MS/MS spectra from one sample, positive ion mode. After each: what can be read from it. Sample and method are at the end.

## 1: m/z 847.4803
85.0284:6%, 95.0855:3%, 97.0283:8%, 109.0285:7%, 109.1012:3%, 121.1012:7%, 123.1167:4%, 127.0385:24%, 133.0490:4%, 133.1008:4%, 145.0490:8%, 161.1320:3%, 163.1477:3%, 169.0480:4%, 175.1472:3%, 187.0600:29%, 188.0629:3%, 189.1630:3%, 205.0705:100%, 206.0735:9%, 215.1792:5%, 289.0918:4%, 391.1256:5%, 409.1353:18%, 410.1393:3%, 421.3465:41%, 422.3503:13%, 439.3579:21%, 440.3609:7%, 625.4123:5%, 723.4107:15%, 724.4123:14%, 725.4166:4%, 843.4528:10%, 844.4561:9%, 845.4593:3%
Low-mass fragments fit 121.1012 C9H13+, 109.0285 C6H5O2+, 97.0283 C5H5O2+, 85.0284 C4H5O2+. Formula: undetermined. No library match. RT = 11.4 min

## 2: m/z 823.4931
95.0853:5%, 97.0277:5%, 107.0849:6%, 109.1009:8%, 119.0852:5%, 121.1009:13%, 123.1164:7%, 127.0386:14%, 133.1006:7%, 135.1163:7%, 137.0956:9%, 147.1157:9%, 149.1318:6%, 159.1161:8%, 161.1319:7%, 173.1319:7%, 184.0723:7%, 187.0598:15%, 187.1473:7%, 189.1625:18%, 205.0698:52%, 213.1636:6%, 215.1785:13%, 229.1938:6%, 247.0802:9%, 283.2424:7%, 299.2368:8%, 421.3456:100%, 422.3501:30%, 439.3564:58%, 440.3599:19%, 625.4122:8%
Low-mass fragments fit 173.1319 C13H17+, 161.1319 C12H17+, 159.1161 C12H15+, 149.1318 C11H17+, 147.1157 C11H15+, 135.1163 C10H15+, 133.1006 C10H13+, 127.0386 C6H7O3+, 123.1164 C9H15+, 121.1009 C9H13+, 119.0852 C9H11+, 109.1009 C8H13+, 107.0849 C8H11+, 95.0853 C7H11+. Formula: undetermined. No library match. RT = 11.4 min

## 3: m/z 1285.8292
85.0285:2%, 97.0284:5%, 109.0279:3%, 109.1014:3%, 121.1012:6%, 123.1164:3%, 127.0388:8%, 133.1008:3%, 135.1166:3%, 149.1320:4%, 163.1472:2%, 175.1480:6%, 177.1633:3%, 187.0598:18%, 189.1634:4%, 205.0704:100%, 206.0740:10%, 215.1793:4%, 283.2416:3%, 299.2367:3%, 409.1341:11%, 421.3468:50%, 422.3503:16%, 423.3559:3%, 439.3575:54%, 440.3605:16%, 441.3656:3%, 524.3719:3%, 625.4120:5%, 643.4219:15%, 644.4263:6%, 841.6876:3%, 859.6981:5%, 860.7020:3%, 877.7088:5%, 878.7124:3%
Low-mass fragments fit 127.0388 C6H7O3+, 121.1012 C9H13+. Formula: undetermined. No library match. RT = 11.4 min

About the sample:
Source: Melophlus (sponge)
Run details: method: C18 reversed phase, positive ESI, Bruker ImpactII Qq-TOF; material: frozen sponge tissue; extract: dichloromethane-methanol (1:1); setting: Guam
Study: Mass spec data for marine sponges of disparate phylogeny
